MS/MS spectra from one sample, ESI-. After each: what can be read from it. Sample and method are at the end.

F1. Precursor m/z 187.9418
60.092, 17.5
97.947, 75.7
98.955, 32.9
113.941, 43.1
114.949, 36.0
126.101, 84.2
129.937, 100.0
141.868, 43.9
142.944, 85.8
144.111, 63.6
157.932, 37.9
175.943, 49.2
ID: Likely inorganic or metal-containing ion. Elutes at 18 s. Energy setting: 40.

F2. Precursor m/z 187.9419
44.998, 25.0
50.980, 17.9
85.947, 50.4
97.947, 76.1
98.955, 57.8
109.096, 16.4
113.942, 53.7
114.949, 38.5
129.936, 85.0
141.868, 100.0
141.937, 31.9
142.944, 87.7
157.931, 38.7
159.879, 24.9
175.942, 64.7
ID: Likely inorganic or metal-containing ion. Elutes at 21 s. Energy setting: 40.

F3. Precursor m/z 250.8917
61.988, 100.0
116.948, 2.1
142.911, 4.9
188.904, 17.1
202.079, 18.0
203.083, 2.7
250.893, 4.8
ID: Likely inorganic or metal-containing ion. Elutes at 26 s. Energy setting: 40.

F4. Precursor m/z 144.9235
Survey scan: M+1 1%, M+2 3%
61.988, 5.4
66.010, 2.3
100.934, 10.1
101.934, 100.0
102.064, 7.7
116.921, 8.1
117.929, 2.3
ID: Likely inorganic or metal-containing ion. Elutes at 21 s. Energy setting: 40.

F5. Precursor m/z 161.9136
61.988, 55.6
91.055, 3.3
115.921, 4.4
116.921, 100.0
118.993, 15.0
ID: Likely inorganic or metal-containing ion. This scan alone may not settle the call. Elutes at 22 s. Energy setting: 40.

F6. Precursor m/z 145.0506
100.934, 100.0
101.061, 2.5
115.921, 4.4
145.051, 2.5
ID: Ion formula probably C6H9O4-. This spectrum alone may not be enough to confirm it. Much of the strong signal is not assigned to this ion. The spectrum may be mixed. Elutes at 25 s. Energy setting: 40.

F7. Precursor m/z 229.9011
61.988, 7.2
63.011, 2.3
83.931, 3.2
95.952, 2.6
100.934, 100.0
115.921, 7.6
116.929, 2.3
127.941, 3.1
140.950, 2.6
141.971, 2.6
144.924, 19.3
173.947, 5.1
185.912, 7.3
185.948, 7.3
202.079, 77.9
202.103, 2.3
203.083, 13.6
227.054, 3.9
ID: Likely inorganic or metal-containing ion. Elutes at 29 s. Energy setting: 40.

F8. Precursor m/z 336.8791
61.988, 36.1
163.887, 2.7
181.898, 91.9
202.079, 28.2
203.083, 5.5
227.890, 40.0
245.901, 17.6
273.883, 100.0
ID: Likely inorganic or metal-containing ion. Elutes at 23 s. Energy setting: 40.

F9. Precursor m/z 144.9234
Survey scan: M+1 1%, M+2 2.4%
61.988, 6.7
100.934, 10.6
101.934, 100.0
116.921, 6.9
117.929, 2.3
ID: Likely inorganic or metal-containing ion. Elutes at 28 s. Energy setting: 40.

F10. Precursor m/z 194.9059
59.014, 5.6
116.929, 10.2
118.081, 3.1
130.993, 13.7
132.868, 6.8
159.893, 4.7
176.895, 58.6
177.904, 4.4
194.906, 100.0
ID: Likely inorganic or metal-containing ion. Elutes at 26 s. Energy setting: 40.

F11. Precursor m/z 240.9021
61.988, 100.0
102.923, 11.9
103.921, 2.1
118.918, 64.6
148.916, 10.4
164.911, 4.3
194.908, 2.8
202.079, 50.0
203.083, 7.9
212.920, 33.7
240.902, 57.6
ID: Likely inorganic or metal-containing ion. Elutes at 26 s. Energy setting: 40.

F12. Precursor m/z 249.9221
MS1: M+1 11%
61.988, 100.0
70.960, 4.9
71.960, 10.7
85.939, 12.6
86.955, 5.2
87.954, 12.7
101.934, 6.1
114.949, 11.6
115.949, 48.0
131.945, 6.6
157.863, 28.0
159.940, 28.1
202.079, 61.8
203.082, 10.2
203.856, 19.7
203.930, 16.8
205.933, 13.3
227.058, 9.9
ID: Likely inorganic or metal-containing ion. Elutes at 27 s. Energy setting: 40.

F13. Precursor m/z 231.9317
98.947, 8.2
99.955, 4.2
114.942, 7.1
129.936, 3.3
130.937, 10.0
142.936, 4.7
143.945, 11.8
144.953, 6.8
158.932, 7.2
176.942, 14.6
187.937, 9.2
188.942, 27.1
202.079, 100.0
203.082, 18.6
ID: Likely inorganic or metal-containing ion. Elutes at 21 s. Energy setting: 40.

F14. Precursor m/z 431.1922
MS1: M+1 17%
56.058, 3.4
59.014, 10.2 C2H3O2-
61.988, 28.9
71.014, 14.6 C3H3O2-
89.025, 6.1 C3H5O3-
101.025, 11.4 C4H5O3-
113.025, 10.3 C5H5O3-
153.092, 14.7 C9H13O2-
161.046, 16.0 C6H9O5-
179.056, 4.4 C6H11O6-
202.079, 100.0
203.083, 20.8
225.150, 41.9 C13H21O3-
271.058, 4.4
387.203, 65.8 C19H31O8- (loss of CO2)
ID: Ion formula probably C20H31O10-. Elutes at 28 s. Energy setting: 40.

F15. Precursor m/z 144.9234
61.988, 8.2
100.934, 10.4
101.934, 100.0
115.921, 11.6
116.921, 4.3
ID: Likely inorganic or metal-containing ion. Elutes at 25 s. Energy setting: 40.

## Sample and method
MS platform: Thermo Orbitrap Exploris 240
Run type: pooled QC
Sample metadata: material: Plant; tissue factor: Pooled Sample; chromatography: HILIC; Acquity BEH (50 mm length × 2.1 mm i.d. 1.7 µm particle size)
Study: Untargeted analysis of Gastrolobium bilobum
